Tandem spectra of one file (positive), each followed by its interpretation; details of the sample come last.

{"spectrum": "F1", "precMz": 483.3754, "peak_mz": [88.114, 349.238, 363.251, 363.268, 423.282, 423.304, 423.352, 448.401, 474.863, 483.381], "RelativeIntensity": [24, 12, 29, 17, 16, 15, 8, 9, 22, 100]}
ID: No confident match or formula. RT 3.8 min.

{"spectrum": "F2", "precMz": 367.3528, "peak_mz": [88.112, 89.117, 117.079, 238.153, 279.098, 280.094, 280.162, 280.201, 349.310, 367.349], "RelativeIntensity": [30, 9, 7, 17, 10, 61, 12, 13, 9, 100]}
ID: Low-mass fragments fit 88.112 C5H14N+. RT 3.8 min.

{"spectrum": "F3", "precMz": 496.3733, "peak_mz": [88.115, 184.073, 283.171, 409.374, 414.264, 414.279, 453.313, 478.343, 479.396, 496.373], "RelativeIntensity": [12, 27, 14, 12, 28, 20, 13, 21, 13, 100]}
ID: The ion is C25H55NO6P+. RT 3.9 min.

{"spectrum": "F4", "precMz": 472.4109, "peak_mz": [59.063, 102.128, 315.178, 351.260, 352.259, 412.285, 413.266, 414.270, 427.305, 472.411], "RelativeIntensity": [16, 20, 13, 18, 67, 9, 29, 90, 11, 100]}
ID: Low-mass fragments fit 102.128 C6H16N+. RT 4.2 min.

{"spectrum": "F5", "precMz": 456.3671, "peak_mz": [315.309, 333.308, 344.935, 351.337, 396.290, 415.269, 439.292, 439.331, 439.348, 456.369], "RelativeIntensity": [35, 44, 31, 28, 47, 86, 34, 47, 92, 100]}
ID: The ion is C26H50NO5+. A better scan would help confirm this. Some main peaks are unassigned, so the spectrum may be mixed. RT 4.0 min.

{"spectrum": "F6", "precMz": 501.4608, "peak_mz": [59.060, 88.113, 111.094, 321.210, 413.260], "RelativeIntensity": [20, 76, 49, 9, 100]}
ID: Low-mass fragments fit 88.113 C5H14N+, 59.060 C2H7N2+. RT 3.9 min.

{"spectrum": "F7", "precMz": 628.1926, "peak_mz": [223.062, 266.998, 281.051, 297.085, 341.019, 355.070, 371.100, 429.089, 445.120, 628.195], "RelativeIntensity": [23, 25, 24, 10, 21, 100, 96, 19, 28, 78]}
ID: No confident match or formula. RT 3.9 min.

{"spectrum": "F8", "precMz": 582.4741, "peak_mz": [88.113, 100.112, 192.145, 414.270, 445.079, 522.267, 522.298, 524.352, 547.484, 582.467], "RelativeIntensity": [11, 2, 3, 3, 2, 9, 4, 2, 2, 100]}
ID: Low-mass fragments fit 100.112 C6H14N+, 88.113 C5H14N+. RT 3.9 min.

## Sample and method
Species: Mus musculus
Study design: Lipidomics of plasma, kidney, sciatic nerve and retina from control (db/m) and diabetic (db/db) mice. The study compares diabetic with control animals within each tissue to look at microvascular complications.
Health: diabetic
Enos background: +/+
Material: plasma
Genotype: db/db
Project: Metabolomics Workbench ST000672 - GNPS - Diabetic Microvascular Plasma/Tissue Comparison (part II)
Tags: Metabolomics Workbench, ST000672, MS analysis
